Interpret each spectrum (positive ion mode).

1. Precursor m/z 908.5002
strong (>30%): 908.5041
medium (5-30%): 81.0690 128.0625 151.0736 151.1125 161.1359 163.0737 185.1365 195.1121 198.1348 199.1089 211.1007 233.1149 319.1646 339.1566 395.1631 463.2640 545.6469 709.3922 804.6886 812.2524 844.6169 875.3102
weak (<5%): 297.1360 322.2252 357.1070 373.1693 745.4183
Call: Tentative composition C47H74NO16+. This scan alone may not settle the call. Retention 4.1 min.

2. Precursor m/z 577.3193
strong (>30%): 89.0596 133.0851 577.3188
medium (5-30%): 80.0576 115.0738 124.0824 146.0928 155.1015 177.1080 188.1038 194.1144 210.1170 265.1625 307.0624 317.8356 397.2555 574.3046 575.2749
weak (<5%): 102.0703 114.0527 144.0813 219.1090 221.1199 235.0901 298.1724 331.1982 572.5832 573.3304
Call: Tentative composition C28H49O12+. This scan alone may not settle the call. Confidence 0.78. Retention 4.1 min.
Structure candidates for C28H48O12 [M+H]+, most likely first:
  CC(=O)OCCOCCOCCOCCOCCOCCOCCOCCOCCOCCOc1ccccc1: 0.14
  COC(=O)CCOCCOCCOCCOCCOCCOCCOCCOCCOCCOc1ccccc1: 0.09
  not listed: 0.77
Assigned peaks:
  89.0596: C4H9O2+
  265.1625: C12H25O6+
  397.2555: C22H37O6+
  577.3188: C28H49O12+ (precursor)

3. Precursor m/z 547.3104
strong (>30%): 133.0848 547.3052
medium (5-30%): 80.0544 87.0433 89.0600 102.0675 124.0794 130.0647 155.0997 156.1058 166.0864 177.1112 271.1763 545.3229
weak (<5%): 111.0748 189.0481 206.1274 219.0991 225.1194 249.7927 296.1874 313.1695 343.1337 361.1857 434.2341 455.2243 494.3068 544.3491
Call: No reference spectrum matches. No confident formula. Fragments with one fitting formula: 130.0647 C9H8N+, 89.0600 C4H9O2+, 87.0433 C4H7O2+. Retention 4.1 min.

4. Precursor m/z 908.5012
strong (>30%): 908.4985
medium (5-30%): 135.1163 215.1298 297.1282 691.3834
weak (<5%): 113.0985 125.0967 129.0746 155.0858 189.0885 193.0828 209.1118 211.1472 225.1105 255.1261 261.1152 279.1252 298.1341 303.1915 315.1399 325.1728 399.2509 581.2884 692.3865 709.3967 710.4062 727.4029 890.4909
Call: C47H74NO16+; most likely C47H73NO16 as [M+H]+. No structure assigned. Confidence 0.73. Retention 4.1 min.
Structure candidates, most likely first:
  CC1C=CC=CC=CC=CC=CC=CC=CC(OC2OC(C)C(O)C(N)C2O)CC2OC(O)(CC(O)CCCC(O)CC(O)CC(O)CC(=O)OC(C)C(C)C1O)CC(O)C2C(=O)O as [M+H]+: 0.05
  Nystatin, CC1C=CC=CCCC=CC=CC=CC=CC(OC2OC(C)C(O)C(N)C2O)CC2OC(O)(CC(O)C(O)CCC(O)CC(O)CC(O)CC(=O)OC(C)C(C)C1O)CC(O)C2C(=O)O as [M+H-H2O]+: 0.04
  CC1C=CC=CC=CC=CC=CC=CC=CC(OC2OC(C)C(O)C(N)C2O)CC2OC(O)(CC(O)CC(O)C(O)CCC(O)CCCC(=O)OC(C)C(C)C1O)CC(O)C2C(=O)O as [M+H]+: 0.04
  CC1C=CC=CC=CC=CC=CC=CC=CC(OC2OC(C)C(O)C(N)C2O)CC2OC(O)(CCCC(O)C(O)CCC(O)CC(O)CC(=O)OC(C)C(C)C1O)CC(O)C2C(=O)O as [M+H]+: 0.04
  CC1C=CC=CC=CC=CC=CC=CC=CC(OC2OC(C)C(O)C(N)C2O)CC2OC(O)(CCC2C(=O)O)CC(O)CC(O)C(O)CCC(O)CC(O)CC(=O)OC(C)C(C)C1O as [M+H]+: 0.04
  not listed: 0.79
Assigned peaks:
  125.0967: C8H13O+
  135.1163: C10H15+
  155.0858: C12H11+
  211.1472: C16H19+
  215.1298: C14H17NO+•
  225.1105: C12H17O4+
  255.1261: C16H17NO2+•
  261.1152: C18H15NO+•
  279.1252: C18H17NO2+•
  297.1282: C22H17O+
  399.2509: C25H35O4+
  692.3865: C33H58NO14+
  709.3967: C34H61O15+
  727.4029: C41H59O11+
  890.4909: C47H72NO15+ (H2O lost)
  908.4985: C47H74NO16+ (precursor)

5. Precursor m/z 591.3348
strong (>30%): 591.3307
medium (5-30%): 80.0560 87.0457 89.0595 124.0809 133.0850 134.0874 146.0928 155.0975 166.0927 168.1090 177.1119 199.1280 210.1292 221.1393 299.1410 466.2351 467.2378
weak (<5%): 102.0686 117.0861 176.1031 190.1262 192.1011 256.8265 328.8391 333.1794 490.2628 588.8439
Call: Tentative composition C27H52NaO12+. Another ion of the same compound would help confirm this. Retention 4.2 min.

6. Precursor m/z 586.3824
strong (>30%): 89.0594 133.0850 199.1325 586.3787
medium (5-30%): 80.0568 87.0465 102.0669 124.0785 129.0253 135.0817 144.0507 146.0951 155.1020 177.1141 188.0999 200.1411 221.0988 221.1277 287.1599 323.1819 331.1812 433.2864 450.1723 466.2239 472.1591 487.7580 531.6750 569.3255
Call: Tentative composition C27H56NO12+. This scan alone may not settle the call. Confidence 0.68. Retention 4.2 min.
Assigned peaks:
  89.0594: C4H9O2+
  199.1325: C11H19O3+
  586.3787: C27H56NO12+ (precursor)

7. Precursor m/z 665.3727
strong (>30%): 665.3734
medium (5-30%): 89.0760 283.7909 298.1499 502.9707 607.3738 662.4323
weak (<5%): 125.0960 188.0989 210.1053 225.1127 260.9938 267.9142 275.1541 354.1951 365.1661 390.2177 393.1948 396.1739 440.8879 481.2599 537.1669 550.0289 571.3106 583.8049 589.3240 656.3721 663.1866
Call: Tentative composition C30H58NaO14+. Another ion of the same compound would help confirm this. Retention 4.2 min.

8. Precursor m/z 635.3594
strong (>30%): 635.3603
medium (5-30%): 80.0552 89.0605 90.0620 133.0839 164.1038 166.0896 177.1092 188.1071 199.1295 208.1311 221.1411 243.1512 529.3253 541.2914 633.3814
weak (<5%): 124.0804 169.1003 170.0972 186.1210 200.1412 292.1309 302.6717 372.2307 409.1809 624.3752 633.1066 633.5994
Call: Tentative composition C29H56NaO13+. Another ion of the same compound would help confirm this. Retention 4.2 min.

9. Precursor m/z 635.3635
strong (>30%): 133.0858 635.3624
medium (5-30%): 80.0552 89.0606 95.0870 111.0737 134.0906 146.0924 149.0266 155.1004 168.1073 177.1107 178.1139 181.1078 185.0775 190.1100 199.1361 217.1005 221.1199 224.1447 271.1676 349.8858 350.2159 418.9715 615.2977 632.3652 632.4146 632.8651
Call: Tentative composition C29H56NaO13+. Another ion of the same compound would help confirm this. Retention 4.2 min.

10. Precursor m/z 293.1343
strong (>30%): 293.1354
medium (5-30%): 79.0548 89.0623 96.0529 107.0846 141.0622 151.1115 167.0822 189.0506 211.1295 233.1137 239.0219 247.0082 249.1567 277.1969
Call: Tentative composition C14H22NaO5+. This scan alone may not settle the call. Retention 4.2 min.

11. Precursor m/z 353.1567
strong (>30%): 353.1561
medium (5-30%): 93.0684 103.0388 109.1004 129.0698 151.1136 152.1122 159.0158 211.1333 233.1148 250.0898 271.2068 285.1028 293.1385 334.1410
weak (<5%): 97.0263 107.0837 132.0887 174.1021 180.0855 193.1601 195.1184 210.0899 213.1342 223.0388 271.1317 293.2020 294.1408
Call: Tentative composition C16H26NaO7+. Retention 4.2 min.

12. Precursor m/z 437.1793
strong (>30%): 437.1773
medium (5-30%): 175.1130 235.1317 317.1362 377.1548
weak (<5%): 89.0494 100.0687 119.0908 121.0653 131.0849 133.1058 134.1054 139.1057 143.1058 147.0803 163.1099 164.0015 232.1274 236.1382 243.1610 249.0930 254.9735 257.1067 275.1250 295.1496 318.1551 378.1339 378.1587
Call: Tentative composition C20H30NaO9+. Confidence 0.58. Retention 4.2 min.
Assigned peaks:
  121.0653: C8H9O+
  131.0849: C10H11+
  143.1058: C8H15O2+
  147.0803: C10H11O+
  163.1099: C9H16NaO+
  235.1317: C14H19O3+
  249.0930: C8H18NaO7+
  254.9735: C7H4NaO9+
  275.1250: C14H20NaO4+
  295.1496: C14H24NaO5+
  377.1548: C18H26NaO7+ (C2H4O2 lost)
  437.1773: C20H30NaO9+ (precursor)

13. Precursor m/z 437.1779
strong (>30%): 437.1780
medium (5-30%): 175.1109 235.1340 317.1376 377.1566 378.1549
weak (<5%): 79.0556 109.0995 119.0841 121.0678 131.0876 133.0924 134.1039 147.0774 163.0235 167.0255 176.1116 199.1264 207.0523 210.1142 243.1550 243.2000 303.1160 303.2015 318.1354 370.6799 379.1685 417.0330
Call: Composition C20H30NaO9+; not identified further. This scan alone may not settle the call. Retention 4.3 min.

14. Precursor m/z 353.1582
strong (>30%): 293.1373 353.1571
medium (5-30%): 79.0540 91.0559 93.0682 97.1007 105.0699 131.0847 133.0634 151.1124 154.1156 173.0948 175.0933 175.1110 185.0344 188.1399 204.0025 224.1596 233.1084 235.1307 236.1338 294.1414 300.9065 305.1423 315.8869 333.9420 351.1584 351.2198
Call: Tentative composition C16H26NaO7+. This scan alone may not settle the call. Retention 4.3 min.

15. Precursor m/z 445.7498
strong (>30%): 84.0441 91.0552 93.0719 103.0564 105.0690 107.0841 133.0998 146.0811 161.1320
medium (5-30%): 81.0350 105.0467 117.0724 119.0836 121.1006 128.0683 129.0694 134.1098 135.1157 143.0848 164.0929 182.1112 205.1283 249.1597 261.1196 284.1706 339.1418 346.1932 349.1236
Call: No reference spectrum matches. No confident formula. Fragments with one fitting formula: 161.1320 C12H17+, 146.0811 C6H12NO3+, 143.0848 C11H11+, 135.1157 C10H15+, 129.0694 C10H9+, 121.1006 C9H13+, 105.0690 C8H9+, 84.0441 C4H6NO+. Retention 4.3 min.

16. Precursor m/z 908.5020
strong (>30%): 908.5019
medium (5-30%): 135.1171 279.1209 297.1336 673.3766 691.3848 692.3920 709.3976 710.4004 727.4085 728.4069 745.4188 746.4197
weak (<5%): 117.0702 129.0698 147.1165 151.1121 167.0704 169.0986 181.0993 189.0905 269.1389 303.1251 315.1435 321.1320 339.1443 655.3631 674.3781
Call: C47H74NO16+; most likely C47H73NO16 as [M+H]+. No structure assigned. Confidence 0.72. Retention 4.3 min.
Structure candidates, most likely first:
  Nystatin, CC1C=CC=CCCC=CC=CC=CC=CC(OC2OC(C)C(O)C(N)C2O)CC2OC(O)(CC(O)C(O)CCC(O)CC(O)CC(O)CC(=O)OC(C)C(C)C1O)CC(O)C2C(=O)O as [M+H-H2O]+: 0.09
  CC1C=CC=CC=CC=CC=CC=CC=CC(OC2OC(C)C(O)C(N)C2O)CC2OC(O)(CC(O)CC(O)C(O)CCC(O)CC(O)CC(=O)OC(C)C(C)C1)CC(O)C2C(=O)O as [M+H]+: 0.05
  CC1C=CC=CC=CC=CC=CC=CC=CC(OC2OC(C)C(O)C(N)C2O)CC2OC(O)(CCC2C(=O)O)CC(O)CC(O)C(O)CCC(O)CC(O)CC(=O)OC(C)C(C)C1O as [M+H]+: 0.04
  CC1C=CC=CC=CC=CC=CC=CC=CC(OC2OC(C)C(O)C(N)C2O)CC2OC(O)(CC(O)CCCC(O)CC(O)CC(O)CC(=O)OC(C)C(C)C1O)CC(O)C2C(=O)O as [M+H]+: 0.03
  not listed: 0.79
Assigned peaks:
  117.0702: C9H9+
  129.0698: C10H9+
  135.1171: C10H15+
  147.1165: C11H15+
  151.1121: C10H15O+
  167.0704: C9H11O3+
  189.0905: C12H13O2+
  269.1389: C14H21O5+
  279.1209: C15H19O5+
  297.1336: C15H21O6+
  303.1251: C20H17NO2+•
  315.1435: C15H23O7+
  321.1320: C17H21O6+
  339.1443: C17H23O7+
  673.3766: C34H57O13+
  691.3848: C34H59O14+
  709.3976: C34H61O15+
  727.4085: C34H63O16+
  728.4069: C33H62NO16+
  746.4197: C41H62O12+•
  908.5019: C47H74NO16+ (precursor)

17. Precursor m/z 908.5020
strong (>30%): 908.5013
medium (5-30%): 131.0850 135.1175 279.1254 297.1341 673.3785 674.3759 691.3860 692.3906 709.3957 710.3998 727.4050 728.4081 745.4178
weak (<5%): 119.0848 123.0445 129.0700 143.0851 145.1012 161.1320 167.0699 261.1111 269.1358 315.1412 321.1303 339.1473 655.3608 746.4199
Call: C47H74NO16+; most likely C47H73NO16 as [M+H]+. No structure assigned. Confidence 0.92. Retention 4.3 min.
Structure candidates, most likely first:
  Nystatin, CC1C=CC=CCCC=CC=CC=CC=CC(OC2OC(C)C(O)C(N)C2O)CC2OC(O)(CC(O)C(O)CCC(O)CC(O)CC(O)CC(=O)OC(C)C(C)C1O)CC(O)C2C(=O)O as [M+H-H2O]+: 0.09
  CC1C=CC=CC=CC=CC=CC=CC=CC(OC2OC(C)C(O)C(N)C2O)CC2OC(O)(CC(O)CC(O)C(O)CCC(O)CC(O)CC(=O)OC(C)C(C)C1)CC(O)C2C(=O)O as [M+H]+: 0.05
  Amphotericin A, CC1C=CC=CCCC=CC=CC=CC=CC(OC2OC(C)C(O)C(N)C2O)CC2OC(O)(CC(O)CC(O)C(O)CCC(O)CC(O)CC(=O)OC(C)C(C)C1O)CC(O)C2C(=O)O as [M+H-H2O]+: 0.05
  CC1C=CC=CC=CC=CC=CC=CC=CC(OC2OC(C)C(O)C(N)C2O)CC2OC(CC(O)CC(O)C(O)CCC(O)CC(O)CC(=O)OC(C)C(C)C1O)CC(O)C2C(=O)O as [M+H]+: 0.04
  CC1C=CC=CC=CC=CC=CC=CC=CC(OC2OC(C)C(O)C(N)C2O)CC2OC(O)(CCC2C(=O)O)CC(O)CC(O)C(O)CCC(O)CC(O)CC(=O)OC(C)C(C)C1O as [M+H]+: 0.04
  not listed: 0.73
Assigned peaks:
  119.0848: C9H11+
  123.0445: C7H7O2+
  129.0700: C10H9+
  131.0850: C10H11+
  135.1175: C10H15+
  143.0851: C11H11+
  145.1012: C11H13+
  161.1320: C12H17+
  167.0699: C9H11O3+
  261.1111: C15H17O4+
  279.1254: C18H17NO2+•
  297.1341: C15H21O6+
  339.1473: C20H21NO4+•
  673.3785: C34H57O13+
  674.3759: C33H56NO13+
  691.3860: C34H59O14+
  709.3957: C34H61O15+
  710.3998: C41H58O10+•
  727.4050: C41H59O11+
  746.4199: C41H62O12+•
  908.5013: C47H74NO16+ (precursor)

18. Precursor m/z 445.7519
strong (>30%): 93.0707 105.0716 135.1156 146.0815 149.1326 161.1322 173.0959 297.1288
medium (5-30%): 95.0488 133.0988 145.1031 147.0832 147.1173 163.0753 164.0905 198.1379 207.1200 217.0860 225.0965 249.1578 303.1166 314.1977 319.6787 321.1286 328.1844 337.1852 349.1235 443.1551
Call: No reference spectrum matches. No confident formula. Fragments with one fitting formula: 161.1322 C12H17+, 149.1326 C11H17+, 147.1173 C11H15+, 146.0815 C6H12NO3+. Retention 4.3 min.

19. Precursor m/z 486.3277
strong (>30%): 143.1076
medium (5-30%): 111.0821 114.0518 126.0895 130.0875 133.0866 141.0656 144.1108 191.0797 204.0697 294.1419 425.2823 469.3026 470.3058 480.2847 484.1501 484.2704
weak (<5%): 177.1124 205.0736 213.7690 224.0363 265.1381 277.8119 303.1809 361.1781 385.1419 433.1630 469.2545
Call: Tentative composition C22H48NO10+. This scan alone may not settle the call. Retention 4.3 min.

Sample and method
Sample origin: Homo sapiens
Mass spectrometer: maXis impact HD
Preparation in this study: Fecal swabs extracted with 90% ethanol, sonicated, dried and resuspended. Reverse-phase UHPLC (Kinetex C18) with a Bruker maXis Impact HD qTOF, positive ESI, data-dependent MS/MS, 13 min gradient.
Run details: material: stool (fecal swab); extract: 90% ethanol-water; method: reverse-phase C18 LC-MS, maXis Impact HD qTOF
Title: American Gut Phase 1 - Metabolomics
Accession: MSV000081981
